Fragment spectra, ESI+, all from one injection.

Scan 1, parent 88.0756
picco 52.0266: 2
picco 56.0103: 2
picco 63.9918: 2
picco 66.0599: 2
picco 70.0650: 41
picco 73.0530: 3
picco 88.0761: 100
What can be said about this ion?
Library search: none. No formula scored well. By mass alone: 70.0650 C4H8N+. Often a marker: 70.0650 (proline immonium); isomers are possible. RT 198 s.

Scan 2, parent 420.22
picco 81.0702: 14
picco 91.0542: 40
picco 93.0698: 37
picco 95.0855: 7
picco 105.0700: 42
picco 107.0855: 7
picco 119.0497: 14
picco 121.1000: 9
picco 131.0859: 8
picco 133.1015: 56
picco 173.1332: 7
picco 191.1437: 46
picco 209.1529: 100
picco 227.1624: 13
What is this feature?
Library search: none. No formula scored well. By mass alone: 133.1015 C10H13+, 131.0859 C10H11+, 107.0855 C8H11+, 105.0700 C8H9+, 95.0855 C7H11+, 93.0698 C7H9+, 91.0542 C7H7+, 81.0702 C6H9+. Often a marker: 91.0542 (benzyl or tropylium); isomers are possible. RT 233 s.

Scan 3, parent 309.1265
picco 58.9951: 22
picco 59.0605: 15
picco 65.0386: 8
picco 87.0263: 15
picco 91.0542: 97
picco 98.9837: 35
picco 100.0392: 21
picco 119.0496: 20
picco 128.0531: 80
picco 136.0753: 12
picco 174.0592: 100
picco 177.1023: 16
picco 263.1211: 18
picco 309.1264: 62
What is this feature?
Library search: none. No formula scored well. By mass alone: 136.0753 C8H10NO+, 100.0392 C4H6NO2+, 91.0542 C7H7+, 65.0386 C5H5+, 59.0605 C2H7N2+. Often a marker: 91.0542 (benzyl or tropylium); isomers are possible. RT 244 s.

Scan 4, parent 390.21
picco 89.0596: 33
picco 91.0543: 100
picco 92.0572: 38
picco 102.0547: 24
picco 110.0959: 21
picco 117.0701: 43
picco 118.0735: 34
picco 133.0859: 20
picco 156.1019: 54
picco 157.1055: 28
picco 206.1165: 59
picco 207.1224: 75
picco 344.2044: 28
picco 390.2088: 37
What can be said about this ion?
Ion formula probably C21H29N2O5+. The selected precursor is its M+1 isotope peak. RT 266 s.

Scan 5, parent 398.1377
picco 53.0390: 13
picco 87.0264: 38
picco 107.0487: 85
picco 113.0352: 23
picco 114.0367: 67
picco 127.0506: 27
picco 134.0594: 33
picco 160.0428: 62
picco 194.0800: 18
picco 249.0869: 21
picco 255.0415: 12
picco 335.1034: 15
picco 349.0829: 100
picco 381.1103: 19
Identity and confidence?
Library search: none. No formula scored well. By mass alone: 127.0506 C5H7N2O2+, 107.0487 C7H7O+, 53.0390 C4H5+. RT 267 s.

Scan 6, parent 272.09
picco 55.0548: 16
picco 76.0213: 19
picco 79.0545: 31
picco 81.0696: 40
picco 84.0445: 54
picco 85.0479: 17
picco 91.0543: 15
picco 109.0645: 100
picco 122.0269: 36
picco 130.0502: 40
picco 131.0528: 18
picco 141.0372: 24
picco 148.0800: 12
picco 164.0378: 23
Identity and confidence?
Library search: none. No formula scored well. By mass alone: 130.0502 C5H8NO3+, 109.0645 C7H9O+, 91.0543 C7H7+, 84.0445 C4H6NO+, 81.0696 C6H9+, 79.0545 C6H7+. Often a marker: 84.0445 (glutamate or glutamine fragment); isomers are possible. RT 268 s.

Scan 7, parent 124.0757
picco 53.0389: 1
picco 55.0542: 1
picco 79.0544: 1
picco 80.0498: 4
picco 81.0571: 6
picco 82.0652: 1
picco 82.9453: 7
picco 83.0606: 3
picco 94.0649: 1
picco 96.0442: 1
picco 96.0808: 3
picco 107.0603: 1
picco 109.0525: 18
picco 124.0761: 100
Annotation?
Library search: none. No formula scored well. By mass alone: 96.0808 C6H10N+, 96.0442 C5H6NO+, 83.0606 C4H7N2+, 80.0498 C5H6N+, 79.0544 C6H7+. RT 270 s.

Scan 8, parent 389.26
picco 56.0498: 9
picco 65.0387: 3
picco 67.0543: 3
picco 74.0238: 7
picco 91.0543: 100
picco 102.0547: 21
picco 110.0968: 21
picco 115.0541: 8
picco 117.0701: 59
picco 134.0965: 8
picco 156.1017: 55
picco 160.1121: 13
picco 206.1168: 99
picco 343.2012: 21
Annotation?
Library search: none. No formula scored well. By mass alone: 160.1121 C11H14N+, 156.1017 C8H14NO2+, 134.0965 C9H12N+, 117.0701 C9H9+, 115.0541 C9H7+, 110.0968 C7H12N+, 102.0547 C4H8NO2+, 91.0543 C7H7+, 74.0238 C2H4NO2+, 56.0498 C3H6N+. Often a marker: 91.0543 (benzyl or tropylium); isomers are possible. RT 271 s.

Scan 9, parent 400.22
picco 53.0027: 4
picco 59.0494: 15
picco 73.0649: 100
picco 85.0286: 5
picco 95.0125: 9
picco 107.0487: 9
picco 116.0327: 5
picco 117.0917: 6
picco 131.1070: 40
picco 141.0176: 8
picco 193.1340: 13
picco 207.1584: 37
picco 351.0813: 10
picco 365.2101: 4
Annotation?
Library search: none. No formula scored well. By mass alone: 131.1070 C7H15O2+, 107.0487 C7H7O+, 95.0125 C5H3O2+, 85.0286 C4H5O2+, 73.0649 C4H9O+, 59.0494 C3H7O+. RT 271 s.

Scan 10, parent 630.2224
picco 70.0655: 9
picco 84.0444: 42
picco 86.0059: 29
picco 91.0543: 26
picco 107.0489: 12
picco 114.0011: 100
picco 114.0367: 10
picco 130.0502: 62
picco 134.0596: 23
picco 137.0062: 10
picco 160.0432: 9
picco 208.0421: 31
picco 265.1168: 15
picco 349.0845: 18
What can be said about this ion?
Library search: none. No formula scored well. By mass alone: 134.0596 C8H8NO+, 130.0502 C5H8NO3+, 107.0489 C7H7O+, 91.0543 C7H7+, 84.0444 C4H6NO+, 70.0655 C4H8N+. Often a marker: 91.0543 (benzyl or tropylium), 84.0444 (glutamate or glutamine fragment); isomers are possible. RT 277 s.

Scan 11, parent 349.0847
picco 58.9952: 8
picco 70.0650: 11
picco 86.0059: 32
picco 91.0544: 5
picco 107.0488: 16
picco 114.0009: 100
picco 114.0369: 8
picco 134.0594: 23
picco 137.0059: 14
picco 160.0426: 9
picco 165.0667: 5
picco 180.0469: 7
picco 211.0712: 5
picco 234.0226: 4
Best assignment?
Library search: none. No formula scored well. By mass alone: 107.0488 C7H7O+, 70.0650 C4H8N+. RT 278 s.

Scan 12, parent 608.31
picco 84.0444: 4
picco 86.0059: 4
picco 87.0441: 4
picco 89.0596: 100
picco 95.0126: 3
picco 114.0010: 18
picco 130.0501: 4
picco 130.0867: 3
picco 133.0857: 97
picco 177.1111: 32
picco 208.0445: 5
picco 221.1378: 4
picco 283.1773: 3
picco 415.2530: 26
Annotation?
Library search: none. No formula scored well. By mass alone: 133.0857 C6H13O3+, 89.0596 C4H9O2+. Often a marker: 133.0857 (polyethylene glycol unit), 89.0596 (polyethylene glycol unit); isomers are possible. RT 278 s.

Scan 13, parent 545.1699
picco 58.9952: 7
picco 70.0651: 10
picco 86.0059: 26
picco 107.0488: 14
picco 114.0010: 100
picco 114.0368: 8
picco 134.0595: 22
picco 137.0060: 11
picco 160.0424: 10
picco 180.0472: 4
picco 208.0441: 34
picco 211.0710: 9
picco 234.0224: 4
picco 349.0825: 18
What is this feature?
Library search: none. No formula scored well. By mass alone: 107.0488 C7H7O+, 70.0651 C4H8N+. RT 281 s.

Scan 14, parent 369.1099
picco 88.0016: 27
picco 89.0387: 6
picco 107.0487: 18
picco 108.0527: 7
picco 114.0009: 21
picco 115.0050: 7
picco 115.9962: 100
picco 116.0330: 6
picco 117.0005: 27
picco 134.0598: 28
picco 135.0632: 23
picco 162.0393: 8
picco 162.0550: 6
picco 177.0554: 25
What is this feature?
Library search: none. No formula scored well. By mass alone: 107.0487 C7H7O+, 89.0387 C7H5+. RT 294 s.

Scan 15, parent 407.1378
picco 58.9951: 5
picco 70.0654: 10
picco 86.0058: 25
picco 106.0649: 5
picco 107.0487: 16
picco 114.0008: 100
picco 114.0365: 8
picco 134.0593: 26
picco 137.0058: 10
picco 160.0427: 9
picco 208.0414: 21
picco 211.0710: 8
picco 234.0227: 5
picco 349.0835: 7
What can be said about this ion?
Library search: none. No formula scored well. By mass alone: 107.0487 C7H7O+, 106.0649 C7H8N+, 70.0654 C4H8N+. RT 300 s.

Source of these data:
Species: Homo sapiens
Instrument: Q Exactive
Extract: chloroform/methanol/water (1:3:1)
Method: pHILIC, Q Exactive, positive mode MS/MS
Clinical group: resistant hypertension patients
Material: urine
Smoking: ExSmoker
Title: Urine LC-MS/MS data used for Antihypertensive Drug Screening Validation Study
